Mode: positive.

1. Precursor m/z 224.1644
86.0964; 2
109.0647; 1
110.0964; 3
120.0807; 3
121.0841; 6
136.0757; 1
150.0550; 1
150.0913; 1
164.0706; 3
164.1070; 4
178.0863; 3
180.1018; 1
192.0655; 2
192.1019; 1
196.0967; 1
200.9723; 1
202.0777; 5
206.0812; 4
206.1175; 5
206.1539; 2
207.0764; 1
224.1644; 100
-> Ion formula probably C13H22NO2+. A better scan would help confirm this. Eluted at 2.0 min.

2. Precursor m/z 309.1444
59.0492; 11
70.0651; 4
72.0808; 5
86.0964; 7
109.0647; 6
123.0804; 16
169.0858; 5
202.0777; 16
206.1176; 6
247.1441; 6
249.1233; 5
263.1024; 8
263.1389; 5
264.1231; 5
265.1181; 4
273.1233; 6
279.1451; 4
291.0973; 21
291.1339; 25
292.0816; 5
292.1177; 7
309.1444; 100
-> The ion is C15H21N2O5+. A better scan would help confirm this. (p = 0.92). Eluted at 2.1 min.
Peaks: 59.0492 C3H7O+ | 70.0651 C4H8N+ | 72.0808 C4H10N+ | 86.0964 C5H12N+ | 109.0647 C7H9O+ | 169.0858 C9H13O3+ | 206.1176 C12H16NO2+ | 247.1441 C14H19N2O2+ | 249.1233 C13H17N2O3+ | 263.1024 C13H15N2O4+ | 263.1389 C14H19N2O3+ | 264.1231 C14H18NO4+ | 265.1181 C13H17N2O4+ | 273.1233 C15H17N2O3+ | 291.1339 C15H19N2O4+ | 292.1177 C15H18NO5+ | 309.1444 C15H21N2O5+ precursor

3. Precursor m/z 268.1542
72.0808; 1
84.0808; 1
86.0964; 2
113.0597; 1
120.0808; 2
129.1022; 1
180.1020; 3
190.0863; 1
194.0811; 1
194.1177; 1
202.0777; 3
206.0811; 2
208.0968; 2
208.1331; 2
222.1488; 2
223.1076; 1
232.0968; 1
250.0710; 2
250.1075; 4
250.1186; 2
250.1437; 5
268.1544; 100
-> Ion formula probably C14H22NO4+. (p = 0.59). Eluted at 2.1 min.
Peaks: 72.0808 C4H10N+ | 84.0808 C5H10N+ | 86.0964 C5H12N+ | 113.0597 C6H9O2+ | 120.0808 C8H10N+ | 180.1020 C10H14NO2+ | 190.0863 C11H12NO2+ | 194.0811 C10H12NO3+ | 194.1177 C11H16NO2+ | 206.0811 C11H12NO3+ | 208.0968 C11H14NO3+ | 208.1331 C12H18NO2+ | 222.1488 C13H20NO2+ | 250.1437 C14H20NO3+ | 268.1544 C14H22NO4+ precursor

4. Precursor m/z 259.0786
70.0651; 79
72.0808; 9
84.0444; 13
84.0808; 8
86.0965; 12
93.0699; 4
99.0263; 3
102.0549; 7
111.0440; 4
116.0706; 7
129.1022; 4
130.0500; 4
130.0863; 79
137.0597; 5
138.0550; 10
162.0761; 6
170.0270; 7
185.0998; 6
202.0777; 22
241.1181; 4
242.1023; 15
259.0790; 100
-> Small ions: 138.0550 C7H8NO2+, 130.0500 C5H8NO3+, 116.0706 C5H10NO2+, 102.0549 C4H8NO2+, 84.0808 C5H10N+, 84.0444 C4H6NO+, 72.0808 C4H10N+, 70.0651 C4H8N+. Often a marker: 84.0444 (glutamate or glutamine fragment), 70.0651 (proline immonium); isomers are possible. Formula: undetermined. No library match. Eluted at 1.8 min.

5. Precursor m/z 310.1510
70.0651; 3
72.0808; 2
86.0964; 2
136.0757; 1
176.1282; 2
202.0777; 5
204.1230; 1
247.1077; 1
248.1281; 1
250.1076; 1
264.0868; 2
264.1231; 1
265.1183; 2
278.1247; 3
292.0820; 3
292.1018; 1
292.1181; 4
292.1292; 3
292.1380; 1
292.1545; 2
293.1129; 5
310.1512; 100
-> Reads as calcium adduct ion (CaC15H28NOS+). (p = 0.51). Eluted at 2.0 min.

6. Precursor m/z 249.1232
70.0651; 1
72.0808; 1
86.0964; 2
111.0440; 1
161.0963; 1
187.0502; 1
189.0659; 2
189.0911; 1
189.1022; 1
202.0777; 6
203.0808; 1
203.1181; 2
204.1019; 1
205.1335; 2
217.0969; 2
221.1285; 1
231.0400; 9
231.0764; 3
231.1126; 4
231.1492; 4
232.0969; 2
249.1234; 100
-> Ion formula probably C13H17N2O3+. A better scan would help confirm this. (p = 0.82). Eluted at 2.1 min.
Peaks: 70.0651 C4H8N+ | 72.0808 C4H10N+ | 86.0964 C5H12N+ | 111.0440 C6H7O2+ | 161.0963 C11H13O+ | 187.0502 C10H7N2O2+ | 189.0659 C10H9N2O2+ | 189.0911 C12H13O2+ | 189.1022 C11H13N2O+ | 203.1181 C12H15N2O+ | 204.1019 C12H14NO2+ | 205.1335 C12H17N2O+ | 217.0969 C12H13N2O2+ | 221.1285 C12H17N2O2+ | 231.1126 C13H15N2O2+ | 232.0969 C13H14NO3+ | 249.1234 C13H17N2O3+ precursor

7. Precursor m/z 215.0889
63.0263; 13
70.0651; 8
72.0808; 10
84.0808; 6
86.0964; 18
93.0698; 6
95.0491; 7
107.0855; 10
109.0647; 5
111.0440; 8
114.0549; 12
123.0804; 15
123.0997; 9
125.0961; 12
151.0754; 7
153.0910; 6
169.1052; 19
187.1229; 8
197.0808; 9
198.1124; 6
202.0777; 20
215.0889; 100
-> Small ions: 84.0808 C5H10N+, 72.0808 C4H10N+, 70.0651 C4H8N+. Often a marker: 84.0808 (lysine or pipecolate immonium), 70.0651 (proline immonium); isomers are possible. Formula: undetermined. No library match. Eluted at 1.8 min.

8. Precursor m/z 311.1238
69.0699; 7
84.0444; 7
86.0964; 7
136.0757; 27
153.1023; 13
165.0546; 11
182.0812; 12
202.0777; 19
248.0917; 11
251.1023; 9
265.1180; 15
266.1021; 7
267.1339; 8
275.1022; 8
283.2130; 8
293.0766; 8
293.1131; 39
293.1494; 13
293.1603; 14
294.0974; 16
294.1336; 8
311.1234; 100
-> Tentatively Glutamyltyrosine, NC(CCC(=O)NC(Cc1ccc(O)cc1)C(=O)O)C(=O)O or a related isomer (C14H18N2O6, [M+H]+). Likely class: Carboxylic acids and derivatives. (p = 0.64). Eluted at 1.9 min.
Peaks: 69.0699 C5H9+ | 84.0444 C4H6NO+ | 86.0964 C5H12N+ | 136.0757 C8H10NO+ | 153.1023 C8H13N2O+ | 165.0546 C9H9O3+ | 182.0812 C9H12NO3+ | 248.0917 C13H14NO4+ | 251.1023 C12H15N2O4+ | 265.1180 C13H17N2O4+ | 266.1021 C13H16NO5+ | 267.1339 C13H19N2O4+ | 275.1022 C14H15N2O4+ | 293.1131 C14H17N2O5+ | 294.0974 C14H16NO6+ | 311.1234 C14H19N2O6+ precursor
Chance of each structure for C14H18N2O6 [M+H]+: NC(=O)CCC(NC(Cc1ccc(O)cc1)C(=O)O)C(=O)O 21% | Glutamyltyrosine, NC(CCC(=O)NC(Cc1ccc(O)cc1)C(=O)O)C(=O)O 15% | not listed 64%

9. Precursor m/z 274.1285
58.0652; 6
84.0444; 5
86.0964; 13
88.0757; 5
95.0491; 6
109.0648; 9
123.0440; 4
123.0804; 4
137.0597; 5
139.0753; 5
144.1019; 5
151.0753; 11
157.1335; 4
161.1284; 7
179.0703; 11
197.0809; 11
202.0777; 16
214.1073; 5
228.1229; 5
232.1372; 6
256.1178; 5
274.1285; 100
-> Ion formula probably C12H20NO6+. (p = 0.84). Eluted at 1.8 min.
Peaks: 58.0652 C3H8N+ | 84.0444 C4H6NO+ | 86.0964 C5H12N+ | 88.0757 C4H10NO+ | 95.0491 C6H7O+ | 109.0648 C7H9O+ | 123.0440 C7H7O2+ | 137.0597 C8H9O2+ | 139.0753 C8H11O2+ | 144.1019 C7H14NO2+ | 151.0753 C9H11O2+ | 179.0703 C10H11O3+ | 197.0809 C10H13O4+ | 214.1073 C10H16NO4+ | 228.1229 C11H18NO4+ | 256.1178 C12H18NO5+ | 274.1285 C12H20NO6+ precursor

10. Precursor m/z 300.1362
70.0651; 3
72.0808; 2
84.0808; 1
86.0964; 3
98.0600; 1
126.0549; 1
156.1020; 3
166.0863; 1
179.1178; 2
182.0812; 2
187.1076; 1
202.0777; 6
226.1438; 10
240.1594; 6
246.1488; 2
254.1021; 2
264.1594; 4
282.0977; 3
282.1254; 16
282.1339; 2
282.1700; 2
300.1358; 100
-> Ion formula probably C15H23ClNO3+. A better scan would help confirm this. (p = 0.72). Eluted at 2.0 min.
Peaks: 70.0651 C4H8N+ | 72.0808 C4H10N+ | 84.0808 C5H10N+ | 86.0964 C5H12N+ | 98.0600 C5H8NO+ | 126.0549 C6H8NO2+ | 156.1020 C8H14NO2+ | 166.0863 C9H12NO2+ | 182.0812 C9H12NO3+ | 226.1438 C12H20NO3+ | 240.1594 C13H22NO3+ | 246.1488 C15H20NO2+ | 264.1594 C15H22NO3+ | 282.1254 C15H21ClNO2+ | 300.1358 C15H23ClNO3+ precursor

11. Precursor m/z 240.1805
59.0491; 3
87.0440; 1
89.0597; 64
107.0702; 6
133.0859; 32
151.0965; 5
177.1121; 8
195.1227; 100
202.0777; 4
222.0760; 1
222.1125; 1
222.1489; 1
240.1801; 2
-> [M+NH4]+ of C10H22O5, probably 3,6,9,12-Tetraoxatetradecan-1-ol, CCOCCOCCOCCOCCO. Likely class: Organooxygen compounds. (p = 0.73). Eluted at 1.8 min.
Peaks: 89.0597 C4H9O2+ | 107.0702 C4H11O3+ (*OCCOCCO) | 151.0965 C6H15O4+ (*OCCOCCOCCO) | 177.1121 C8H17O4+ | 195.1227 C8H19O5+ | 240.1801 C10H26NO5+ precursor
Chance of each structure for C10H22O5 [M+NH4]+: 3,6,9,12-Tetraoxatetradecan-1-ol, CCOCCOCCOCCOCCO 73% | not listed 27%

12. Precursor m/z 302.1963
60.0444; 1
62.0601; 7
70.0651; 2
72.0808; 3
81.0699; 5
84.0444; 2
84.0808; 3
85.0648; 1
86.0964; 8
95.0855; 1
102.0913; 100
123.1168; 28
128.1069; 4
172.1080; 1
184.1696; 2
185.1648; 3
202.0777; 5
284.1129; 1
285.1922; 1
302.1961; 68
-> [M+H]+ of C15H27NO5; best candidate, uncertain: CC1(C)CC(OC(=O)CCC(=O)O)CC(C)(C)N1CCO. (p = 0.63). Eluted at 2.1 min.
Peaks: 62.0601 C2H8NO+ | 81.0699 C6H9+ | 86.0964 C5H12N+ | 102.0913 C5H12NO+ | 123.1168 C9H15+ | 302.1961 C15H28NO5+ precursor
Chance of each structure for C15H27NO5 [M+H]+: CC1(C)CC(OC(=O)CCC(=O)O)CC(C)(C)N1CCO 63% | CC1(C)CC(O)CC(C)(C)N1CCOC(=O)CCC(=O)O 5% | CCON1C(C)(C)CC(OC(=O)CCC(=O)O)CC1(C)C 4% | CC(O)N1C(C)(C)CC(OC(=O)CCC(=O)O)CC1(C)C 3% | not listed 25%

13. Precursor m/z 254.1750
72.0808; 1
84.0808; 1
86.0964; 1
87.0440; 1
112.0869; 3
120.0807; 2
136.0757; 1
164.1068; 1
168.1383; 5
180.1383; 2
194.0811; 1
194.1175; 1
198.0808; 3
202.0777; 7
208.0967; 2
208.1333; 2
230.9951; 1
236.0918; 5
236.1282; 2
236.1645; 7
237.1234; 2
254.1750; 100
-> Ion formula probably C14H24NO3+. Eluted at 2.1 min.

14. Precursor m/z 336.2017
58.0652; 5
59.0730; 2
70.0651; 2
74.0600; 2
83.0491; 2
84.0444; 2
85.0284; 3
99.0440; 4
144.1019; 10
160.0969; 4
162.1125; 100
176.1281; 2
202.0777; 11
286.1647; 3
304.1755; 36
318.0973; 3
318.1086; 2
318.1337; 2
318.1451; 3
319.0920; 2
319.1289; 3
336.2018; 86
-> Ion C15H30NO7+, likely [M+H]+ of C15H29NO7; structure open. (p = 0.74). Eluted at 1.9 min.
Peaks: 58.0652 C3H8N+ | 99.0440 C5H7O2+ | 144.1019 C7H14NO2+ | 162.1125 C7H16NO3+ | 304.1755 C14H26NO6+ | 336.2018 C15H30NO7+ precursor

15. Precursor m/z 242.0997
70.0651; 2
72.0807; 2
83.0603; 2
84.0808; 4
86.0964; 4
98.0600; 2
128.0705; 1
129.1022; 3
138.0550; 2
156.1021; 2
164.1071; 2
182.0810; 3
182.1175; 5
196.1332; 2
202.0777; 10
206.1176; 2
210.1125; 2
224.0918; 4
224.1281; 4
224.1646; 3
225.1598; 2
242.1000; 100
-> The ion is C9H17NNaO5+. This ion alone may not settle the call. Eluted at 1.9 min.

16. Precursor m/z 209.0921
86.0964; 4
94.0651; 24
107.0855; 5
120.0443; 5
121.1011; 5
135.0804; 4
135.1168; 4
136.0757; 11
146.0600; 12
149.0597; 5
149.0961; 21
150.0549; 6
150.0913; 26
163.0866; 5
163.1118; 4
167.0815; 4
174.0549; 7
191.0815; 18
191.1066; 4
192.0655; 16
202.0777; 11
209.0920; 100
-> Tentatively Kynurenine, Nc1ccccc1C(=O)CC(N)C(=O)O or a related isomer (C10H12N2O3, [M+H]+). (p = 0.69). Eluted at 1.8 min.
Peaks: 94.0651 C6H8N+ | 107.0855 C8H11+ | 120.0443 C7H6NO+ | 135.0804 C9H11O+ | 136.0757 C8H10NO+ | 146.0600 C9H8NO+ | 149.0597 C9H9O2+ | 150.0549 C8H8NO2+ | 150.0913 C9H12NO+ | 163.0866 C9H11N2O+ | 167.0815 C8H11N2O2+ | 174.0549 C10H8NO2+ | 191.0815 C10H11N2O2+ | 192.0655 C10H10NO3+ | 209.0920 C10H13N2O3+ precursor
Chance of each structure for C10H12N2O3 [M+H]+: Kynurenine, Nc1ccccc1C(=O)CC(N)C(=O)O 31% | not listed 69%

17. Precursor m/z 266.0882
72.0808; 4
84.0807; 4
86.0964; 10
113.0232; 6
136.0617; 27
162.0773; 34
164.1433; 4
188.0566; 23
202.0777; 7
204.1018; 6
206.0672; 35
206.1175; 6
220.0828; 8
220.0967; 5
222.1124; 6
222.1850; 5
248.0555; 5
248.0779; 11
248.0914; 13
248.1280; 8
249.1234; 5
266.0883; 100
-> Ion C10H12N5O4+, likely [M+H]+ of C10H11N5O4; structure open. Likely class: Carboxylic acids and derivatives. (p = 0.89). Eluted at 2.1 min.
Peaks: 113.0232 C5H5O3+ | 136.0617 C5H6N5+ | 162.0773 C7H8N5+ | 188.0566 C8H6N5O+ | 206.0672 C8H8N5O2+ | 220.0828 C9H10N5O2+ | 248.0779 C10H10N5O3+ | 266.0883 C10H12N5O4+ precursor

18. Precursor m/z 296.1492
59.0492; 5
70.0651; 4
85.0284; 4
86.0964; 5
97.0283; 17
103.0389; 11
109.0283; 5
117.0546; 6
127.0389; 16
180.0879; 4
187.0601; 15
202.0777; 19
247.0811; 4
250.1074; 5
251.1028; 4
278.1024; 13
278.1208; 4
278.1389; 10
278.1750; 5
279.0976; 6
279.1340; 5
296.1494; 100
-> The ion is C15H22NO5+. (p = 0.96). Eluted at 2.0 min.
Peaks: 59.0492 C3H7O+ | 70.0651 C4H8N+ | 85.0284 C4H5O2+ | 86.0964 C5H12N+ | 97.0283 C5H5O2+ | 103.0389 C4H7O3+ | 109.0283 C6H5O2+ | 117.0546 C5H9O3+ | 127.0389 C6H7O3+ | 187.0601 C8H11O5+ | 250.1074 C13H16NO4+ | 278.1389 C15H20NO4+ | 296.1494 C15H22NO5+ precursor

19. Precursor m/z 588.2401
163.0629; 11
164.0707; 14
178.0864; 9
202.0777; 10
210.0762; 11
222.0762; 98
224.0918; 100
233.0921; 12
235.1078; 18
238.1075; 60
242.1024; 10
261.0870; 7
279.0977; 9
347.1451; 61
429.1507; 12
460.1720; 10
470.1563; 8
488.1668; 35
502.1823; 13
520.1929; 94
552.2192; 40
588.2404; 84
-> Losses from the precursor: 2 H2O to 552.2192. Ranked ion formulas (unconfirmed): C25H38N3O13+ 0.14. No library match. Eluted at 2.0 min.

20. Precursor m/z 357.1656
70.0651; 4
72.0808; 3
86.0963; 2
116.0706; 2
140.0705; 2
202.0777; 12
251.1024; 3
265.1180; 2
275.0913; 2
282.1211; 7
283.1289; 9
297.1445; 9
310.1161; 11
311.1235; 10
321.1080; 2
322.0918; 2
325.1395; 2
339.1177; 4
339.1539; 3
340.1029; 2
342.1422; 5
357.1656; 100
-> Ion formula probably C16H25N2O7+. This ion alone may not settle the call. (p = 0.68). Eluted at 2.1 min.
Peaks: 70.0651 C4H8N+ | 72.0808 C4H10N+ | 86.0963 C5H12N+ | 116.0706 C5H10NO2+ | 140.0705 C7H10NO2+ | 251.1024 C12H15N2O4+ | 265.1180 C13H17N2O4+ | 275.0913 C15H15O5+ | 282.1211 C13H18N2O5+• | 283.1289 C13H19N2O5+ | 297.1445 C14H21N2O5+ | 310.1161 C14H18N2O6+• | 311.1235 C14H19N2O6+ | 325.1395 C15H21N2O6+ | 342.1422 C15H22N2O7+• | 357.1656 C16H25N2O7+ precursor

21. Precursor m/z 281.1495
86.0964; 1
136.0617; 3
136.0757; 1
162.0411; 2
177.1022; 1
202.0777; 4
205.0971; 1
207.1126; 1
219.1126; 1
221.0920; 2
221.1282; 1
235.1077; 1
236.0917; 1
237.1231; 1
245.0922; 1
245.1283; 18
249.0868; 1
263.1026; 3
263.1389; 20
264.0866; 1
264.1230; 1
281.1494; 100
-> The ion is C14H21N2O4+. A better scan would help confirm this. (p = 0.93). Eluted at 2.1 min.
Peaks: 86.0964 C5H12N+ | 205.0971 C11H13N2O2+ | 221.0920 C11H13N2O3+ | 221.1282 C12H17N2O2+ | 235.1077 C12H15N2O3+ | 236.0917 C12H14NO4+ | 237.1231 C12H17N2O3+ | 245.1283 C14H17N2O2+ | 263.1389 C14H19N2O3+ | 264.1230 C14H18NO4+ | 281.1494 C14H21N2O4+ precursor

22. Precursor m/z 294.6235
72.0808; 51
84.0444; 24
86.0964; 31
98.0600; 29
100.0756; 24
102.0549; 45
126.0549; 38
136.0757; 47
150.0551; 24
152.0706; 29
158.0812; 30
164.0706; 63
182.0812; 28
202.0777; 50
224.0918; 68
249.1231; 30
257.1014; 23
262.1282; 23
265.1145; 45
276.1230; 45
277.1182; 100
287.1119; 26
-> Small ions: 86.0964 C5H12N+, 84.0444 C4H6NO+, 72.0808 C4H10N+. Often a marker: 86.0964 (leucine or isoleucine immonium), 84.0444 (glutamate or glutamine fragment); isomers are possible. Formula: undetermined. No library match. Eluted at 2.0 min.

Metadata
Source given for the study: environmental samples
Extract: PPL solid-phase extraction
Method: laboratory 19
Material: algae extract 5% in marine DOM
Title: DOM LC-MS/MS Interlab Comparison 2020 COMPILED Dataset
